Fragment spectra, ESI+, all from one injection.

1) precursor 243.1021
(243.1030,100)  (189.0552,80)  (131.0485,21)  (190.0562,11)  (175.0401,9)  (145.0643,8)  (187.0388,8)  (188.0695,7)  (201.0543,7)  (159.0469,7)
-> Formula candidates: C15H15O3+, score 0.75. If C15H15O3+: fragment formulas: 189.0552 C11H9O3+, 145.0643 C10H9O+, 131.0485 C9H7O+. Mass differences fit C5H8 to 175.0401. Elutes at 192 s.

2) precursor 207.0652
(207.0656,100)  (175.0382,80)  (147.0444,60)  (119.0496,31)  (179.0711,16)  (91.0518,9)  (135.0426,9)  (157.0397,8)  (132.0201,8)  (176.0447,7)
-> [M+H-H2O]+ of C11H12O5; best candidate, uncertain: Sinapic acid, COc1cc(C=CC(=O)O)cc(OC)c1O. This scan alone may not settle the call. Estimated probability 0.55. Elutes at 196 s.
Structure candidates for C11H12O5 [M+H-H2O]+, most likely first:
Sinapic acid, COc1cc(C=CC(=O)O)cc(OC)c1O: 0.55
other: 0.45

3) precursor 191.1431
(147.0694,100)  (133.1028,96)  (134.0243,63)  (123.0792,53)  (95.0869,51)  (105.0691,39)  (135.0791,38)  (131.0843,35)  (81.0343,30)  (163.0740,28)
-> Fragment formulas: 105.0691 C8H9+, 81.0343 C5H5O+. Ion formula probably C13H19O+. Elutes at 198 s.

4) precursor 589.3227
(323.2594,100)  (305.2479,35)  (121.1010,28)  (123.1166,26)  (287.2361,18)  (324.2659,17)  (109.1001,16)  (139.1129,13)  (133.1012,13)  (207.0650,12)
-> Fragment formulas: 305.2479 C20H33O2+, 121.1010 C9H13+. Ion formula probably C29H49O12+. Estimated probability 0.77. Elutes at 193 s.

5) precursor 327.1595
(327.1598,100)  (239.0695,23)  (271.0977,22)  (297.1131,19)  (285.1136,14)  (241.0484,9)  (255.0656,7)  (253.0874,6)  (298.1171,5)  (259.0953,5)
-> Main product ions: 255.0656 C15H11O4+, 241.0484 C14H9O4+, 239.0695 C15H11O3+. C20H23O4+; most likely C20H22O4 as [M+H]+. No structure assigned. Elutes at 192 s.

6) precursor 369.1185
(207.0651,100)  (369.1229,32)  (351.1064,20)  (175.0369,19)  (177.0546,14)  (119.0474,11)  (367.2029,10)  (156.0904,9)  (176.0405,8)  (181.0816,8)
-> C17H21O9+; most likely C17H20O9 as [M+H]+. No structure assigned. Estimated probability 0.83. Elutes at 194 s.

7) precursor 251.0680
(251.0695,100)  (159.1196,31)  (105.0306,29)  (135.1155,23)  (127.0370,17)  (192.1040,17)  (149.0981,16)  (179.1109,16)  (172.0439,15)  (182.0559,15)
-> No annotation. Elutes at 192 s.

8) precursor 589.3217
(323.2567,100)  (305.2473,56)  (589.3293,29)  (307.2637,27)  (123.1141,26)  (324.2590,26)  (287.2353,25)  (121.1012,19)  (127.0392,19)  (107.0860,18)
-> Assigned ions: 323.2567 C20H35O3+, 307.2637 C20H35O2+, 305.2473 C20H33O2+. Ion formula probably C29H49O12+. Estimated probability 0.83. Elutes at 194 s.

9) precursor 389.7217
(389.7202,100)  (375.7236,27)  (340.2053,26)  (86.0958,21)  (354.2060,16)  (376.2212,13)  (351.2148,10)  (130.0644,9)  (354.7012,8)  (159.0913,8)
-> By mass alone: 159.0913 C10H11N2+, 86.0958 C5H12N+. Commonly read as 159.0913 (tryptophan immonium), 86.0958 (leucine or isoleucine immonium), though other structures fit. Elutes at 179 s.

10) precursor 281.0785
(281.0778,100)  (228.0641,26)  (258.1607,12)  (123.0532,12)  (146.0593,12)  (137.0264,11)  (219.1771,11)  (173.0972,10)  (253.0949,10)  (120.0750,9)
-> Ion formula probably C15H14NaO4+. This scan alone may not settle the call. Elutes at 176 s.

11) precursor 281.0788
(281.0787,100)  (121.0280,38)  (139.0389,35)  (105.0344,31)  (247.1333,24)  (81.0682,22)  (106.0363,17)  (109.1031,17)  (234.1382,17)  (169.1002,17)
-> Main product ions: 139.0389 C7H7O3+, 121.0280 C7H5O2+. Ion formula probably C15H14NaO4+. Some main peaks are unassigned, so the spectrum may be mixed. Elutes at 190 s.

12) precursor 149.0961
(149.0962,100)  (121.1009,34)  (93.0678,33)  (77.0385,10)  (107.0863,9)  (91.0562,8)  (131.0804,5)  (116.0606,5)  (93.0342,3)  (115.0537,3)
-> Assigned ions: 121.1009 C9H13+, 107.0863 C8H11+, 93.0342 C6H5O+, 77.0385 C6H5+. C10H13O+; most likely C10H12O as [M+H]+. No structure assigned. Estimated probability 0.84. Elutes at 186 s.
Structure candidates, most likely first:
Anethole, CC=Cc1ccc(OC)cc1 as [M+H]+: 0.15
7-ethenyl-7-methylbicyclo[3.2.0]hept-2-en-6-one, C=CC1(C)C(=O)C2CC=CC21 as [M+H]+: 0.04
Wine lactone, CC1=CC2OC(=O)C(C)C2CC1 as [M+H-H2O]+: 0.04
2-(4-methylphenyl)propanal, Cc1ccc(C(C)C=O)cc1 as [M+H]+: 0.03
other: 0.74

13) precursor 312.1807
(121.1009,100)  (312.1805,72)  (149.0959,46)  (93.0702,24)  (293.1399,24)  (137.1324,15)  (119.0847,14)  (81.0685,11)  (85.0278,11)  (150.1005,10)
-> Fragments: 149.0959 C10H13O+, 137.1324 C10H17+, 121.1009 C9H13+, 119.0847 C9H11+, 93.0702 C7H9+, 85.0278 C4H5O2+. Ion formula probably C16H26NO5+. Estimated probability 0.63. Elutes at 182 s.

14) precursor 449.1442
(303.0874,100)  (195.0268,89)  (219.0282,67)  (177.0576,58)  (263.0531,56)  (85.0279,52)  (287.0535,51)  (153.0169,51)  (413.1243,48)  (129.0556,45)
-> Main product ions: 219.0282 C11H7O5+, 85.0279 C4H5O2+. C22H25O10+; most likely C22H24O10 as [M+H]+. No structure assigned. Elutes at 164 s.

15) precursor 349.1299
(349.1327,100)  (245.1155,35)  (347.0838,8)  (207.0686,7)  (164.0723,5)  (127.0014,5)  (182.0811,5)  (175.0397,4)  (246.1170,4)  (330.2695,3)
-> Unassigned. Elutes at 174 s.

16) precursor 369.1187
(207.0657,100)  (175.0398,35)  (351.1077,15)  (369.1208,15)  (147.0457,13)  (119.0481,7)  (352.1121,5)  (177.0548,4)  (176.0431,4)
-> Ion formula C17H21O9+; adduct and structure open. This scan alone may not settle the call. Estimated probability 0.97. Elutes at 197 s.

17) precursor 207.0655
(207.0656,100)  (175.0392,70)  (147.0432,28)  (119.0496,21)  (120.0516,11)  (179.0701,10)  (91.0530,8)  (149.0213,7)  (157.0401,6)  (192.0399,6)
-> [M+H-H2O]+ of C11H12O5, probably Sinapic acid, COc1cc(C=CC(=O)O)cc(OC)c1O. Class: Cinnamic acids and derivatives. This scan alone may not settle the call. Estimated probability 0.79. Elutes at 198 s.
Structure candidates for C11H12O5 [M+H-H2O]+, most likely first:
Sinapic acid, COc1cc(C=CC(=O)O)cc(OC)c1O: 0.79
other: 0.21

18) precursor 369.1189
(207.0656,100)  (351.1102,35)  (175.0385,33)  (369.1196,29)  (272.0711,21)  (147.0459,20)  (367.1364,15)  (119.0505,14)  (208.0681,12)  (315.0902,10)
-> Main product ions: 207.0656 C11H11O4+, 175.0385 C10H7O3+. Ion formula probably C17H21O9+. Class: Cinnamic acids and derivatives. Estimated probability 0.89. Elutes at 200 s.

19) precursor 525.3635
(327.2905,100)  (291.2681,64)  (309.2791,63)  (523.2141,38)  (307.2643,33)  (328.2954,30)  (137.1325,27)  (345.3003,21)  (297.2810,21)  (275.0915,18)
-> Fragments: 345.3003 C20H41O4+, 137.1325 C10H17+. C26H53O10+; most likely C26H52O10 as [M+H]+. No structure assigned. Elutes at 196 s.

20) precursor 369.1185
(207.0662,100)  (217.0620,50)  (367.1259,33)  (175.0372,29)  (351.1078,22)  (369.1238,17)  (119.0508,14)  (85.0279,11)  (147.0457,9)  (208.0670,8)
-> Fragment formulas: 351.1078 C17H19O8+, 85.0279 C4H5O2+. Ion formula C17H21O9+; adduct and structure open. Elutes at 182 s.

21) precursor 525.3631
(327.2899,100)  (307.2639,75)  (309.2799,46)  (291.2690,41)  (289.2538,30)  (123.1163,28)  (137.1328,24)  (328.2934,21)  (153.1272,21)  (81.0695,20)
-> Assigned ions: 327.2899 C20H39O3+, 123.1163 C9H15+. C26H53O10+; most likely C26H52O10 as [M+H]+. No structure assigned. Estimated probability 0.76. Elutes at 199 s.

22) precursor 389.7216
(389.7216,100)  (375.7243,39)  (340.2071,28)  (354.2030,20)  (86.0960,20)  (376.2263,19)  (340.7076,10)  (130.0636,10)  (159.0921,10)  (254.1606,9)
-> By mass alone: 159.0921 C10H11N2+, 86.0960 C5H12N+. Commonly read as 159.0921 (tryptophan immonium), 86.0960 (leucine or isoleucine immonium), though other structures fit. Elutes at 178 s.

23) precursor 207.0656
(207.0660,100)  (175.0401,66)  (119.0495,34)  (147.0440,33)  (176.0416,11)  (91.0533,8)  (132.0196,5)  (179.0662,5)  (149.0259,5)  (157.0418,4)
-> Ion formula C11H11O4+; adduct and structure open. This scan alone may not settle the call. Elutes at 197 s.

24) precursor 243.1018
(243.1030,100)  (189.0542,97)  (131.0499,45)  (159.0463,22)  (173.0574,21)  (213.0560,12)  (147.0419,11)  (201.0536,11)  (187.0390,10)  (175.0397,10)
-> Mass differences fit C3H6 to 201.0536, C4H8 to 187.0390. Elutes at 191 s.

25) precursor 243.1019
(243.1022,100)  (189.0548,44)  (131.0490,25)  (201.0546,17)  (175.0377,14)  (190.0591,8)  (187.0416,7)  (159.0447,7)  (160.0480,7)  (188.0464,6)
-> Ion formula C15H15O3+; adduct and structure open. This scan alone may not settle the call. Estimated probability 0.98. Elutes at 198 s.
Structure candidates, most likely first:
Auraptenol, C=C(C)C(O)Cc1c(OC)ccc2ccc(=O)oc12 as [M+H-H2O]+: 0.16
Micromarin F, COc1ccc2ccc(=O)oc2c1CC=C(C)CO as [M+H-H2O]+: 0.08
Meranzin, COc1ccc2ccc(=O)oc2c1CC(O)C(C)(C)O as [M+H-2H2O]+: 0.04
other: 0.72

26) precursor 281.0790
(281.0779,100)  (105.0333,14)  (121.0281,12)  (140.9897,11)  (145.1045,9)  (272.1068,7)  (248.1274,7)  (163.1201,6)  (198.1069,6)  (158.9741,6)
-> Ion formula probably C15H14NaO4+. This scan alone may not settle the call. Elutes at 189 s.

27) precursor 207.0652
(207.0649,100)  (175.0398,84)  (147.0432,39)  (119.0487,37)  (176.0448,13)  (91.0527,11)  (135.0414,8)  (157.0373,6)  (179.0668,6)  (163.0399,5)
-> [M+H-H2O]+ of C11H12O5; best candidate, uncertain: Sinapic acid, COc1cc(C=CC(=O)O)cc(OC)c1O. This scan alone may not settle the call. Estimated probability 0.55. Elutes at 168 s.
Structure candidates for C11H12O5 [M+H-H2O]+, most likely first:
Sinapic acid, COc1cc(C=CC(=O)O)cc(OC)c1O: 0.55
other: 0.45

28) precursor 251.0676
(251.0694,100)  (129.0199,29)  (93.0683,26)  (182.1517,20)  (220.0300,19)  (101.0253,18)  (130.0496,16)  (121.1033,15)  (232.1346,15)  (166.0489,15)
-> By mass alone: 130.0496 C5H8NO3+. Elutes at 190 s.

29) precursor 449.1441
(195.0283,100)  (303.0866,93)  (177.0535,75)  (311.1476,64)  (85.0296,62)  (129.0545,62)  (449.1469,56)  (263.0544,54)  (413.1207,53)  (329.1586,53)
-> Mass differences fit C6H10O4 to 303.0866. By mass alone: 129.0545 C6H9O3+. Elutes at 163 s.

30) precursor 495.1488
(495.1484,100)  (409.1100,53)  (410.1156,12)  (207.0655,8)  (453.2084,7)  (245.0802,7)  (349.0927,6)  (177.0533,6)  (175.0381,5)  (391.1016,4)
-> Main product ions: 409.1100 C17H22NaO10+, 391.1016 C19H19O9+, 349.0927 C17H17O8+, 245.0802 C14H13O4+, 207.0655 C11H11O4+, 175.0381 C10H7O3+. [M+Na]+ of C21H28O12; a weak lead is COc1cc(C=CC(=O)OCC2OC(OC(C)(C)C(=O)O)C(O)C(O)C2O)cc(OC)c1O or something close to it. Class: Cinnamic acids and derivatives. Estimated probability 0.60. Elutes at 166 s.
Structure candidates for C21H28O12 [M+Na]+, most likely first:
COc1cc(C=CC(=O)OCC2OC(OC(C)(C)C(=O)O)C(O)C(O)C2O)cc(OC)c1O: 0.60
other: 0.40

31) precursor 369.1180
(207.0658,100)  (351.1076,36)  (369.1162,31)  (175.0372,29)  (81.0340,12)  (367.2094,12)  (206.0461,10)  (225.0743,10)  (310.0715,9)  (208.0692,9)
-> C17H21O9+; most likely C17H20O9 as [M+H]+. No structure assigned. Class: Cinnamic acids and derivatives. Estimated probability 0.83. Elutes at 190 s.

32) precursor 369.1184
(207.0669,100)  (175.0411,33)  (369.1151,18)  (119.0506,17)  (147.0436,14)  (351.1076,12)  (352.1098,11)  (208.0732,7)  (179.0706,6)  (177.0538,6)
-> Assigned ions: 351.1076 C17H19O8+, 179.0706 C10H11O3+, 177.0538 C10H9O3+, 147.0436 C9H7O2+. Ion formula C17H21O9+; adduct and structure open. Elutes at 193 s.

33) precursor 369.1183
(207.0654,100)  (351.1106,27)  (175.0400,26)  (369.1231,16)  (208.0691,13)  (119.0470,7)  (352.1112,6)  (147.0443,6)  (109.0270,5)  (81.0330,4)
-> C17H21O9+; most likely C17H20O9 as [M+H]+. No structure assigned. This scan alone may not settle the call. Estimated probability 0.82. Elutes at 198 s.

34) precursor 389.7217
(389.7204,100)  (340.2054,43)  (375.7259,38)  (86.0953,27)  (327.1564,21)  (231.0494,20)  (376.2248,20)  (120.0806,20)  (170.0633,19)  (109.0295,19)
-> By mass alone: 120.0806 C8H10N+. Commonly read as 120.0806 (phenylalanine immonium), though other structures fit. Elutes at 181 s.

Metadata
Organism: Citrus sinensis
Instrument: maXis 4G
Preparation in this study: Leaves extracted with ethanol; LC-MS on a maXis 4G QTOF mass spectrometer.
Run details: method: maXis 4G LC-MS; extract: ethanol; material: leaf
Dataset: UCR citrus survivor study orchard samples 2018
Repository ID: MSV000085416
